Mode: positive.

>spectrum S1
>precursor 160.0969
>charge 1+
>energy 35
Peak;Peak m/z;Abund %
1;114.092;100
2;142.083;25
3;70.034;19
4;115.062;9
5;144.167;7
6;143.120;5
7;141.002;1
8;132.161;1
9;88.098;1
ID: Ion formula probably C7H14NO3+. (p = 0.89). Retention 6.6 min.
Peaks:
m/z 114.092 C6H12NO+
Chance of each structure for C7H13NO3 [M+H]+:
4-hydroxy-1-methylpiperidine-2-carboxylic acid, CN1CCC(O)CC1C(=O)O 0.08
Betonicine, C[N+]1(C)CC(O)CC1C(=O)[O-] 0.05
not listed 0.87

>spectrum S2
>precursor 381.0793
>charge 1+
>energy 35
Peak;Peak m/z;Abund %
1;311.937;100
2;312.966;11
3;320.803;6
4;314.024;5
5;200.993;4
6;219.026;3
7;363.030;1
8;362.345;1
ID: Likely inorganic or metal-containing ion. This scan alone may not settle the call. (p = 0.78). Retention 6.7 min.

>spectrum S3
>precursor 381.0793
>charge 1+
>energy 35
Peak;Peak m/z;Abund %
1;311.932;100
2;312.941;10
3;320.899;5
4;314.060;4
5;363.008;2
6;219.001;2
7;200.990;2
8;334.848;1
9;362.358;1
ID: Likely inorganic or metal-containing ion. This scan alone may not settle the call. (p = 0.78). Retention 6.7 min.

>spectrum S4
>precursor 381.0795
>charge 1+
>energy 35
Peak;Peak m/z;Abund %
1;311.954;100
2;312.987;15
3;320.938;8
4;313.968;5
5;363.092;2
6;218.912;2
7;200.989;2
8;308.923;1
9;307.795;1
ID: Likely inorganic or metal-containing ion. (p = 0.65). Retention 6.7 min.

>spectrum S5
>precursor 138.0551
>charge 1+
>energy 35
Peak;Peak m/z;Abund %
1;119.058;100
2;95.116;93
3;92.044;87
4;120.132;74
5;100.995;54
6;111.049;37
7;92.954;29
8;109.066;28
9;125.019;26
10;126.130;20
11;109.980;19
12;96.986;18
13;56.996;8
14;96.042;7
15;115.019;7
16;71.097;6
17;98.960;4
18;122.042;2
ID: Ion formula probably C7H8NO2+. This scan alone may not settle the call. Some main peaks are unassigned, so the spectrum may be mixed. Retention 6.9 min.

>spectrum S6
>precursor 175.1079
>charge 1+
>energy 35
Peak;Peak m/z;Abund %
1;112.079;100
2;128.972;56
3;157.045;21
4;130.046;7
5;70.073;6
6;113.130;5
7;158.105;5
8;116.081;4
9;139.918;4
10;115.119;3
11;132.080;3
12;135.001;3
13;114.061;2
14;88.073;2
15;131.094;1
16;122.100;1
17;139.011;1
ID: Ion formula probably C7H15N2O3+. This scan alone may not settle the call. Some main peaks are unassigned, so the spectrum may be mixed. Retention 6.9 min.

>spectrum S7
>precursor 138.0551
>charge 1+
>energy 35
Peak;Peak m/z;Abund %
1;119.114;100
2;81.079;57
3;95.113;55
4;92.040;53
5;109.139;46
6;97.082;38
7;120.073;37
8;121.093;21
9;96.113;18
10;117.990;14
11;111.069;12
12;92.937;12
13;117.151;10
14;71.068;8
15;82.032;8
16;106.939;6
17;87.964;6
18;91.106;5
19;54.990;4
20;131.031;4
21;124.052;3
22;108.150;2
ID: Ion formula probably C7H8NO2+. This scan alone may not settle the call. Some main peaks are unassigned, so the spectrum may be mixed. Retention 6.9 min.

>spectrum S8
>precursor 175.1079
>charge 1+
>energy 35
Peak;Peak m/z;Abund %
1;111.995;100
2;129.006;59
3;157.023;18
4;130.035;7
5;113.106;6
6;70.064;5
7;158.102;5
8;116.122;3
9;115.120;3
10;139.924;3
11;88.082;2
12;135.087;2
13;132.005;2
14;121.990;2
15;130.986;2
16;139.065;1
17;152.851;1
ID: Ion formula probably C7H15N2O3+. This scan alone may not settle the call. Some main peaks are unassigned, so the spectrum may be mixed. Retention 6.9 min.

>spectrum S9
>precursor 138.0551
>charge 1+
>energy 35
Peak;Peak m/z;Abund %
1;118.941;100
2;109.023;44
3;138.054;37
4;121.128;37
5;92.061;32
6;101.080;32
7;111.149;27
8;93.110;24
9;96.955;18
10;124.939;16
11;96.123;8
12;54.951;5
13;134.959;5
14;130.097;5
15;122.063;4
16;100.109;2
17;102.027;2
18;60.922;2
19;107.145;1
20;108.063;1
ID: Ion formula probably C7H8NO2+. This scan alone may not settle the call. Some main peaks are unassigned, so the spectrum may be mixed. Retention 6.9 min.

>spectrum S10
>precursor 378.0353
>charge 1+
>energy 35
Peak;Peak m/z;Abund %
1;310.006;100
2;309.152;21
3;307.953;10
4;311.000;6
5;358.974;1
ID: Likely inorganic or metal-containing ion. This scan alone may not settle the call. (p = 0.78). Retention 7.0 min.

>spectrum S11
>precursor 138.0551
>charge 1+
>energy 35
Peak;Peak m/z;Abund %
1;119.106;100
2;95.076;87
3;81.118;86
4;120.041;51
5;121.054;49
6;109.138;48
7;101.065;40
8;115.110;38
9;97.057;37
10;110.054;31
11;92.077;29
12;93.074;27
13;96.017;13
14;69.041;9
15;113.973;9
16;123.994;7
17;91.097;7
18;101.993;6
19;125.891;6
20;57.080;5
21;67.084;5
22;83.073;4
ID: Ion formula probably C7H8NO2+. This scan alone may not settle the call. Some main peaks are unassigned, so the spectrum may be mixed. Retention 7.0 min.

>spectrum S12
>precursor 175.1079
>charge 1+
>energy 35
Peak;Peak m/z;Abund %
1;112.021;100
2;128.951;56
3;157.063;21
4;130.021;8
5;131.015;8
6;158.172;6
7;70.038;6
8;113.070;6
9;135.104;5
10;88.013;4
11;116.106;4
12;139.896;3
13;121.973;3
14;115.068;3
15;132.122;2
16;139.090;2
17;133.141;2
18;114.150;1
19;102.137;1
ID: Ion formula probably C7H15N2O3+. This scan alone may not settle the call. Some main peaks are unassigned, so the spectrum may be mixed. Retention 7.0 min.

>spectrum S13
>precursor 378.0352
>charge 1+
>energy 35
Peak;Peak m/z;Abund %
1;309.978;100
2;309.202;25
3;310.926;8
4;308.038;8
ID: Likely inorganic or metal-containing ion. This scan alone may not settle the call. (p = 0.78). Retention 7.0 min.

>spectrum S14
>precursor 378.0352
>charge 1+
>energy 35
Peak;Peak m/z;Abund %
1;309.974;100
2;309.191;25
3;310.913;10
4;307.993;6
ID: Likely inorganic or metal-containing ion. (p = 0.80). Retention 7.0 min.

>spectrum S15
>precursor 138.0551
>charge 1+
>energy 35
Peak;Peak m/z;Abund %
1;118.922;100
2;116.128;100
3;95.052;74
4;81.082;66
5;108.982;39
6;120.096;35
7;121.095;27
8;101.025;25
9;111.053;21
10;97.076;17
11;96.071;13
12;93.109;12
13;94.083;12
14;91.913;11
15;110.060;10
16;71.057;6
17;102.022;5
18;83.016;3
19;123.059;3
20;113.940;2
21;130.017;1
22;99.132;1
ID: Ion formula probably C7H8NO2+. This scan alone may not settle the call. Some main peaks are unassigned, so the spectrum may be mixed. Retention 7.0 min.

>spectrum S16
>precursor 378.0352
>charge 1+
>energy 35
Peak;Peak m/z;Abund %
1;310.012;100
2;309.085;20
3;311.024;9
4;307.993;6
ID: Likely inorganic or metal-containing ion. This scan alone may not settle the call. (p = 0.78). Retention 7.0 min.

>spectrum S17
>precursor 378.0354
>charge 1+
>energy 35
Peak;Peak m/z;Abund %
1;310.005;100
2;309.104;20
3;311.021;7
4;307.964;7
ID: Likely inorganic or metal-containing ion. This scan alone may not settle the call. (p = 0.78). Retention 7.1 min.

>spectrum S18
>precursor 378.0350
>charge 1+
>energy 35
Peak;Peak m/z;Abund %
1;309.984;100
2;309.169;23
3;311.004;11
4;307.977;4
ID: Likely inorganic or metal-containing ion. This scan alone may not settle the call. (p = 0.78). Retention 7.1 min.

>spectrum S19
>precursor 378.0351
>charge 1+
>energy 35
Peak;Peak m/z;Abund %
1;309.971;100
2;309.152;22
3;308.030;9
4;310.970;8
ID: Likely inorganic or metal-containing ion. This scan alone may not settle the call. (p = 0.78). Retention 7.1 min.

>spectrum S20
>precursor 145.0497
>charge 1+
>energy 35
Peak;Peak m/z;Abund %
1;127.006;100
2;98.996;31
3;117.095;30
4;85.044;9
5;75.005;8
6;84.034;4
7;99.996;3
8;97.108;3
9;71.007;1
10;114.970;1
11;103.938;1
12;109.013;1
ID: Ion formula probably C6H9O4+. This scan alone may not settle the call. Some main peaks are unassigned, so the spectrum may be mixed. Retention 7.2 min.

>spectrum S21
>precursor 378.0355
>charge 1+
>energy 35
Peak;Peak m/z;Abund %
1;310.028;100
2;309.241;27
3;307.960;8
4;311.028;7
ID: Likely inorganic or metal-containing ion. This scan alone may not settle the call. (p = 0.78). Retention 7.2 min.

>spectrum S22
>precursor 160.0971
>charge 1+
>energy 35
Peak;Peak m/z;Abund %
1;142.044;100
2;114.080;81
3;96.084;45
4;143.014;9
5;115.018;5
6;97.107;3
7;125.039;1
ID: Ion formula probably C7H14NO3+. This scan alone may not settle the call. Some main peaks are unassigned, so the spectrum may be mixed. Retention 7.2 min.

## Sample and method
Listed for the study as a whole: Jatropha curcas, blank sample
Instrument: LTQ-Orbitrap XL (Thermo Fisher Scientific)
Sample: tissue: fruit; isolate: KDRI2022_SE15_JC0004; organism: Jatropha curcas; dev stage: stage 4
Project: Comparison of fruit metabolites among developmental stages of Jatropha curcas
